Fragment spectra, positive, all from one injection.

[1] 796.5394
121.064[202] [C8H9O+]
131.070[119] [C6H11O3+]
133.085[999] [C6H13O3+]
147.080[166] [C10H11O+]
165.090[205] [C10H13O2+]
175.096[71] [C8H15O4+]
177.111[243] [C8H17O4+]
233.189[553] [C16H25O+]
259.204[86] [C18H27O+]
277.215[752] [C18H29O2+]
Best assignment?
Tentatively Triton X-100.13, CC(C)(C)CC(C)(C)c1ccc(OCCOCCOCCOCCOCCOCCOCCOCCOCCOCCOCCOCCOCCO)cc1 or a related isomer (C40H74O14, [M+NH4]+). It comes off at 830 s.
Possible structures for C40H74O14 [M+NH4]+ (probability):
  Triton X-100.13, CC(C)(C)CC(C)(C)c1ccc(OCCOCCOCCOCCOCCOCCOCCOCCOCCOCCOCCOCCOCCO)cc1 (0.28)
  CCCCCCCCc1ccc(OCCOCCOCCOCCOCCOCCOCCOCCOCCOCCOCCOCCOCCO)cc1 (0.13)
  other (0.59)

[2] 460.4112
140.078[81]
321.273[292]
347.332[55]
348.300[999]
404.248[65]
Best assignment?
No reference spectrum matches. Candidate ion formulas, none certain: C30H54NO2+ (43% of fragment height). It comes off at 834 s.

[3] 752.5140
121.064[187] [C8H9O+]
131.070[110] [C6H11O3+]
133.085[999] [C6H13O3+]
147.080[164] [C10H11O+]
165.090[212] [C10H13O2+]
177.111[240] [C8H17O4+]
209.116[74] [C12H17O3+]
233.189[523] [C16H25O+]
259.205[81] [C18H27O+]
277.215[779] [C18H29O2+]
Which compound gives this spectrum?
Tentatively CC(C)(C)CC(C)(C)c1ccc(OCCOCCOCCOCCOCCOCCOCCOCCOCCOCCOCCOCCO)cc1 or a related isomer (C38H70O13, [M+NH4]+). It comes off at 838 s.
Possible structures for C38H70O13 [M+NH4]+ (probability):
  CC(C)(C)CC(C)(C)c1ccc(OCCOCCOCCOCCOCCOCCOCCOCCOCCOCCOCCOCCO)cc1 (0.25)
  CCCCCCCCc1ccc(OCCOCCOCCOCCOCCOCCOCCOCCOCCOCCOCCOCCO)cc1 (0.17)
  other (0.58)

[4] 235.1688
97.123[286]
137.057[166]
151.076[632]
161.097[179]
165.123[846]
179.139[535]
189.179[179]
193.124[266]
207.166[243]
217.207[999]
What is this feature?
Ion formula probably C15H23O2+. Some main peaks are unassigned, so the spectrum may be mixed. It comes off at 841 s.

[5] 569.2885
107.049[141] [C7H7O+]
133.065[87] [C9H9O+]
135.080[999] [C9H11O+]
173.096[109] [C12H13O+]
285.148[78] [C18H21O3+]
325.179[62] [C21H25O3+]
What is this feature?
Tentatively CC(C)(c1ccc(O)cc1)c1ccc(OCC(O)COc2ccc(C(C)(C)c3ccc(OCC4CO4)cc3)cc2)cc1 or a related isomer (C36H40O6, [M+H]+). Likely class: Benzene and substituted derivatives. It comes off at 842 s.
Possible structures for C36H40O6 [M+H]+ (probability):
  CC1(C)c2ccc(cc2)OCC(O)COc2ccc(cc2)C(C)(C)c2ccc(cc2)OCC(O)COc2ccc1cc2 (0.30)
  CC(C)(c1ccc(O)cc1)c1ccc(OCC(O)COc2ccc(C(C)(C)c3ccc(OCC4CO4)cc3)cc2)cc1 (0.25)
  other (0.45)

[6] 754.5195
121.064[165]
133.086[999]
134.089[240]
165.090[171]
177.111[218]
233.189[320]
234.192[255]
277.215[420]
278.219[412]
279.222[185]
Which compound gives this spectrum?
Ion formula probably C38H74NO13+. The selected precursor is its M+2 isotope peak. It comes off at 846 s.

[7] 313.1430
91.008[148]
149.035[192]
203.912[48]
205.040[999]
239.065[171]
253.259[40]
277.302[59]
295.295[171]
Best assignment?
Ion formula C19H21O4+; adduct and structure open. A better scan would help confirm this. Some main peaks are unassigned, so the spectrum may be mixed. It comes off at 849 s.

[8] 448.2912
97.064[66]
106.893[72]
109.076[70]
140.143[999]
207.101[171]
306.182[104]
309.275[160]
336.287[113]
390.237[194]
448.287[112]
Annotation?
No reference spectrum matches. Formula: undetermined. By mass alone: 140.143 C9H18N+, 109.076 C6H9N2+. It comes off at 854 s.

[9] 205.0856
121.101[638] [C9H13+]
135.080[612] [C9H11O+]
135.116[593]
149.059[976] [C9H9O2+]
149.096[303] [C10H13O+]
149.132[717]
163.111[362]
177.090[767] [C11H13O2+]
177.127[872]
205.087[999] [precursor]
What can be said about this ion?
Ion formula probably C12H13O3+. It comes off at 857 s.
Possible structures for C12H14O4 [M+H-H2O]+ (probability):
  4-(4-ethoxyphenyl)-4-oxobutanoic acid, CCOc1ccc(C(=O)CCC(=O)O)cc1 (0.17)
  other (0.83)

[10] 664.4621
121.064[202] [C8H9O+]
133.085[999] [C6H13O3+]
147.080[141] [C10H11O+]
165.090[258] [C10H13O2+]
177.111[275] [C8H17O4+]
209.116[97] [C12H17O3+]
233.189[464] [C16H25O+]
259.204[80] [C18H27O+]
277.215[811] [C18H29O2+]
321.241[86] [C20H33O3+]
Best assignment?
Tentatively Oxtoxynol-10, CC(C)(C)CC(C)(C)c1ccc(OCCOCCOCCOCCOCCOCCOCCOCCOCCOCCO)cc1 or a related isomer (C34H62O11, [M+NH4]+). It comes off at 860 s.
Possible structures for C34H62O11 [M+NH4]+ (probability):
  Oxtoxynol-10, CC(C)(C)CC(C)(C)c1ccc(OCCOCCOCCOCCOCCOCCOCCOCCOCCOCCO)cc1 (0.29)
  CCCCCCCCc1ccc(OCCOCCOCCOCCOCCOCCOCCOCCOCCOCCO)cc1 (0.09)
  CCCCCC(C)(C)c1ccc(OCCOCCOCCOCCOCCOCCOCCOCCOCCOCCO)cc1 (0.03)
  other (0.59)

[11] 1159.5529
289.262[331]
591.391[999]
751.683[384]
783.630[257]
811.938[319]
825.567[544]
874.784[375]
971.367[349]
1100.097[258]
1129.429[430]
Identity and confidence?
Ion formula probably C72H80NaO12+. Another ion of the same compound would help confirm this. It comes off at 863 s.

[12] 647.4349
177.042[185]
265.170[156]
277.213[711] [C18H29O2+]
309.189[250] [C14H29O7+]
321.240[528] [C20H33O3+]
353.190[150] [C26H25O+]
535.364[999] [C31H51O7+]
559.443[504]
603.448[571] [C33H63O9+]
629.525[176]
Identity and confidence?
C34H63O11+; most likely C34H62O11 as [M+H]+. No structure assigned. A better scan would help confirm this. It comes off at 875 s.
Possible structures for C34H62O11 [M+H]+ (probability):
  Oxtoxynol-10, CC(C)(C)CC(C)(C)c1ccc(OCCOCCOCCOCCOCCOCCOCCOCCOCCOCCO)cc1 (0.37)
  CCCCCCCCc1ccc(OCCOCCOCCOCCOCCOCCOCCOCCOCCOCCO)cc1 (0.08)
  CC(C)(C)CC(C)(C)c1ccccc1OCCOCCOCCOCCOCCOCCOCCOCCOCCOCCO (0.03)
  other (0.52)

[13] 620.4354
121.064[225] [C8H9O+]
133.085[999] [C6H13O3+]
147.080[131] [C10H11O+]
165.090[302] [C10H13O2+]
177.111[282] [C8H17O4+]
209.116[130] [C12H17O3+]
233.189[431] [C16H25O+]
259.205[78] [C18H27O+]
277.215[837] [C18H29O2+]
321.241[88] [C20H33O3+]
Identity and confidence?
Tentatively CCCCCCCCc1ccc(OCCOCCOCCOCCOCCOCCOCCOCCOCCO)cc1 or a related isomer (C32H58O10, [M+NH4]+). It comes off at 877 s.
Possible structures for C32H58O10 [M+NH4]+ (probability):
  Igepal CA, CC(C)(C)CC(C)(C)c1ccc(OCCOCCOCCOCCOCCOCCOCCOCCOCCO)cc1 (0.30)
  CCCCCCCCc1ccc(OCCOCCOCCOCCOCCOCCOCCOCCOCCO)cc1 (0.14)
  other (0.56)

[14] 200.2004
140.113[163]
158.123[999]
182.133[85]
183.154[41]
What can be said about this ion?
Ion formula probably C12H26NO+. Some main peaks are unassigned, so the spectrum may be mixed. It comes off at 880 s.

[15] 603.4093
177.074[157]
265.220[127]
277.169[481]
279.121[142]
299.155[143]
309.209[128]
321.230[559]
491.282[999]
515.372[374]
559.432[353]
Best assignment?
Ion formula probably C32H59O10+. A better scan would help confirm this. It comes off at 888 s.

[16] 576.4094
121.064[237] [C8H9O+]
133.085[999] [C6H13O3+]
147.080[121] [C10H11O+]
165.090[369] [C10H13O2+]
177.111[299] [C8H17O4+]
209.116[171] [C12H17O3+]
233.189[420] [C16H25O+]
277.215[824] [C18H29O2+]
321.241[101]
447.257[128] [C22H39O9+]
Identity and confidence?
Tentatively Anapoe-X-114, CC(C)(C)CC(C)(C)c1ccc(OCCOCCOCCOCCOCCOCCOCCOCCO)cc1 or a related isomer (C30H54O9, [M+NH4]+). It comes off at 892 s.
Possible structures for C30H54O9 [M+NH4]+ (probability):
  Anapoe-X-114, CC(C)(C)CC(C)(C)c1ccc(OCCOCCOCCOCCOCCOCCOCCOCCO)cc1 (0.36)
  other (0.64)

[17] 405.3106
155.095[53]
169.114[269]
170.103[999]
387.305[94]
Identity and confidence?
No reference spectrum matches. Candidate ion formulas, none certain: C24H41N2O3+ (49% of fragment height). It comes off at 896 s.

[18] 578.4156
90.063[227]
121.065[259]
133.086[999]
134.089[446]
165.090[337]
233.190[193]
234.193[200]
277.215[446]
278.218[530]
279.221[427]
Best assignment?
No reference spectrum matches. Formula: undetermined. It comes off at 898 s.

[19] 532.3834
121.064[317] [C8H9O+]
133.086[999]
147.080[118] [C10H11O+]
165.090[462] [C10H13O2+]
177.112[287]
209.117[252] [C12H17O3+]
233.189[390] [C16H25O+]
277.216[805] [C18H29O2+]
403.231[324] [C20H35O8+]
515.357[135] [C28H51O8+]
What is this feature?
Tentatively CC(C)(C)CC(C)(C)c1ccc(OCCOCCOCCOCCOCCOCCOCCO)cc1 or a related isomer (C28H50O8, [M+NH4]+). It comes off at 906 s.
Possible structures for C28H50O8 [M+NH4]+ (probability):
  CC(C)(C)CC(C)(C)c1ccc(OCCOCCOCCOCCOCCOCCOCCO)cc1 (0.43)
  other (0.57)

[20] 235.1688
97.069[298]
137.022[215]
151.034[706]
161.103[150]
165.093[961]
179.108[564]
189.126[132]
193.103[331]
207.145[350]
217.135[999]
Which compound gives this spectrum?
Ion formula C15H23O2+; adduct and structure open. A better scan would help confirm this. Some main peaks are unassigned, so the spectrum may be mixed. It comes off at 911 s.

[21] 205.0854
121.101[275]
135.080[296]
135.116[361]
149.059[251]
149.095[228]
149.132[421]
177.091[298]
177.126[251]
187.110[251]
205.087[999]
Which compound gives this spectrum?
Ion formula probably C12H13O3+. It comes off at 914 s.

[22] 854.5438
233.223[110]
235.037[350]
277.178[421] [C17H25O3+]
279.103[175] [C21H13N+•]
321.230[215] [C19H31NO3+•]
323.180[93] [C25H23+]
725.491[153]
836.720[82]
837.621[999]
854.554[96] [precursor]
Best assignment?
Ion formula C42H80NO16+; adduct and structure open. A better scan would help confirm this. It comes off at 916 s.

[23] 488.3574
121.064[407] [C8H9O+]
133.085[999]
147.080[121] [C10H11O+]
165.090[690] [C10H13O2+]
177.111[309]
209.116[303] [C12H17O3+]
233.189[354] [C16H25O+]
277.215[746]
359.205[784] [C18H31O7+]
471.330[184] [C26H47O7+]
Identity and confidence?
Tentatively CC(C)(C)CC(C)(C)c1ccc(OCCOCCOCCOCCOCCOCCO)cc1 or a related isomer (C26H46O7, [M+NH4]+). It comes off at 920 s.
Possible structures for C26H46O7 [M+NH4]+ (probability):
  CC(C)(C)CC(C)(C)c1ccc(OCCOCCOCCOCCOCCOCCO)cc1 (0.42)
  other (0.58)

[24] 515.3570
121.064[662] [C8H9O+]
133.085[999]
147.080[230] [C10H11O+]
149.095[66] [C10H13O+]
165.090[576] [C10H13O2+]
177.111[194]
191.106[46] [C12H15O2+]
209.116[181] [C12H17O3+]
233.189[688] [C16H25O+]
277.215[875] [C18H29O2+]
Which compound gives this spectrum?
Tentatively CC(C)(C)CC(C)(C)c1ccc(OCCOCCOCCOCCOCCOCCOCCO)cc1 or a related isomer (C28H50O8, [M+H]+). It comes off at 921 s.
Possible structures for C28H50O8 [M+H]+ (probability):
  CC(C)(C)CC(C)(C)c1ccc(OCCOCCOCCOCCOCCOCCOCCO)cc1 (0.39)
  CCCCCCCCc1ccc(OCCOCCOCCOCCOCCOCCOCCO)cc1 (0.03)
  other (0.58)

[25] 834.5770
133.085[126] [C6H13O3+]
227.199[999] [C14H27O2+]
747.488[63]
What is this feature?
C40H84NO16+; most likely C40H80O16 as [M+NH4]+. No structure assigned. It comes off at 931 s.
Possible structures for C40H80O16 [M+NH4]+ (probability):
  CCCCCCCCCCCC(=O)OCCOCCOCCOCCOCCOCCOCCOCCOCCOCCOCCOCCOCCOCCO (0.51)
  other (0.49)

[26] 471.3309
121.064[867] [C8H9O+]
133.086[999]
147.080[237] [C10H11O+]
165.090[834] [C10H13O2+]
177.112[216]
209.117[276] [C12H17O3+]
233.189[659] [C16H25O+]
271.153[65] [C14H23O5+]
277.215[854] [C18H29O2+]
359.205[185] [C18H31O7+]
Which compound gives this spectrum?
Tentatively CC(C)(C)CC(C)(C)c1ccc(OCCOCCOCCOCCOCCOCCO)cc1 or a related isomer (C26H46O7, [M+H]+). It comes off at 933 s.
Possible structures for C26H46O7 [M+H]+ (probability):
  CC(C)(C)CC(C)(C)c1ccc(OCCOCCOCCOCCOCCOCCO)cc1 (0.39)
  other (0.61)

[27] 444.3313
121.064[506] [C8H9O+]
133.085[691]
147.080[91] [C10H11O+]
165.090[649] [C10H13O2+]
177.111[134]
209.116[292] [C12H17O3+]
227.127[87] [C12H19O4+]
233.189[231] [C16H25O+]
277.215[381]
315.179[999] [C16H27O6+]
What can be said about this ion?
Tentatively CC(C)(C)CC(C)(C)c1ccc(OCCOCCOCCOCCOCCO)cc1 (C24H42O6, [M+NH4]+). It comes off at 938 s.
Possible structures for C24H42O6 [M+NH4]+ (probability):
  CC(C)(C)CC(C)(C)c1ccc(OCCOCCOCCOCCOCCO)cc1 (0.58)
  CCCCCC(C)(C)c1ccc(OCCOCCOCCOCCOCCO)cc1 (0.04)
  other (0.38)

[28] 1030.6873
121.064[416] [C8H9O+]
131.070[120] [C6H11O3+]
133.086[904] [C6H13O3+]
135.080[140] [C9H11O+]
147.080[338] [C10H11O+]
149.096[202] [C10H13O+]
163.111[153] [C11H15O+]
165.090[106] [C10H13O2+]
247.205[999] [C17H27O+]
291.231[452] [C19H31O2+]
Best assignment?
Ion formula probably C51H100NO19+. It comes off at 940 s.
Possible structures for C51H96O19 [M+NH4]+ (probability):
  CCCCCCCCCc1ccc(OCCOCCOCCOCCOCCOCCOCCOCCOCCOCCOCCOCCOCCOCCOCCOCCOCCOCCO)cc1 (0.39)
  other (0.61)

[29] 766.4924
103.039[999] [C4H7O3+]
121.064[83] [C8H9O+]
133.086[63] [C6H13O3+]
147.065[110] [C6H11O4+]
147.080[68] [C10H11O+]
165.090[87] [C10H13O2+]
233.189[219] [C16H25O+]
235.117[47] [C10H19O6+]
277.215[291] [C18H29O2+]
Identity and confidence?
Tentatively CCCCCCCCc1ccc(OCCOCCOCCOCCOCCOCCOCCOCCOCCOCCOCCOCC(=O)O)cc1 or a related isomer (C38H68O14, [M+NH4]+). It comes off at 943 s.
Possible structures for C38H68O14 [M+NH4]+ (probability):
  CCCCCCCCc1ccc(OCCOCCOCCOCCOCCOCCOCCOCCOCCOCCOCCOCC(=O)O)cc1 (0.20)
  CC(C)(C)CC(C)(C)c1ccc(OCCOCCOCCOCCOCCOCCOCCOCCOCCOCCOCCOCC(=O)O)cc1 (in silico) (0.13)
  other (0.67)

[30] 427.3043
93.070[57] [C7H9+]
121.064[999] [C8H9O+]
133.085[435]
147.080[172] [C10H11O+]
165.090[483] [C10H13O2+]
209.116[96] [C12H17O3+]
233.189[376] [C16H25O+]
277.215[223] [C18H29O2+]
315.179[57] [C16H27O6+]
Best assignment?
Tentatively CC(C)(C)CC(C)(C)c1ccc(OCCOCCOCCOCCOCCO)cc1 or a related isomer (C24H42O6, [M+H]+). It comes off at 947 s.
Possible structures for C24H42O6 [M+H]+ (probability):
  CC(C)(C)CC(C)(C)c1ccc(OCCOCCOCCOCCOCCO)cc1 (0.40)
  CCCCCC(C)(C)c1ccc(OCCOCCOCCOCCOCCO)cc1 (0.04)
  other (0.56)

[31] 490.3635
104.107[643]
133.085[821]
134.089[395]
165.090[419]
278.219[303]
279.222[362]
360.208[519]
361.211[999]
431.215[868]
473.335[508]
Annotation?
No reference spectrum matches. Formula: undetermined. Mass differences fit NH3 to 473.335. By mass alone: 104.107 C5H14NO+. Commonly read as 104.107 (choline), though other structures fit. It comes off at 952 s.

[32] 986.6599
121.064[349] [C8H9O+]
133.085[903] [C6H13O3+]
135.080[145] [C9H11O+]
147.080[358] [C10H11O+]
149.095[181] [C10H13O+]
163.111[110] [C11H15O+]
165.090[118] [C10H13O2+]
177.111[105] [C8H17O4+]
247.205[999] [C17H27O+]
291.231[451] [C19H31O2+]
Best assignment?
Tentatively CCCCCCCCCc1ccc(OCCOCCOCCOCCOCCOCCOCCOCCOCCOCCOCCOCCOCCOCCOCCOCCOCCO)cc1 or a related isomer (C49H92O18, [M+NH4]+). It comes off at 954 s.
Possible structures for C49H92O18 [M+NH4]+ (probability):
  CCCCCCCCCc1ccc(OCCOCCOCCOCCOCCOCCOCCOCCOCCOCCOCCOCCOCCOCCOCCOCCOCCO)cc1 (0.36)
  other (0.64)

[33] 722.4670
191.000[100]
233.191[109] [C16H25O+]
235.079[432] [C9H15O7+]
277.180[534] [C17H25O3+]
279.086[210] [C14H15O6+]
321.234[324]
323.186[112]
367.165[75]
593.353[361] [C29H53O12+]
705.474[999]
Identity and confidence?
C36H68NO13+; most likely C36H64O13 as [M+NH4]+. No structure assigned. A better scan would help confirm this. It comes off at 959 s.
Possible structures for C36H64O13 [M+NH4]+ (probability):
  CC(C)(C)CC(C)(C)c1ccc(OCCOCCOCCOCCOCCOCCOCCOCCOCCOCCOCC(=O)O)cc1 (0.43)
  CCCCCCCCc1ccc(OCCOCCOCCOCCOCCOCCOCCOCCOCCOCCOCC(=O)O)cc1 (0.11)
  other (0.46)

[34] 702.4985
133.086[117] [C6H13O3+]
227.200[999] [C14H27O2+]
What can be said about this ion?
Tentatively CCCCCCCCCCCC(=O)OCCOCCOCCOCCOCCOCCOCCOCCOCCOCCOCCO or a related isomer (C34H68O13, [M+NH4]+). It comes off at 960 s.
Possible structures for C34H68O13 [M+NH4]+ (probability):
  CCCCCCCCCCCC(=O)OCCOCCOCCOCCOCCOCCOCCOCCOCCOCCOCCO (0.44)
  other (0.56)

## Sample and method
Species: Homo sapiens
MS platform: LTQ Orbitrap Velos
Material: primary lung fibroblasts
Time: 0 h
Method: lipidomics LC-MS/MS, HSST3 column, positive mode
Treatment: mock infection (control)
Dataset: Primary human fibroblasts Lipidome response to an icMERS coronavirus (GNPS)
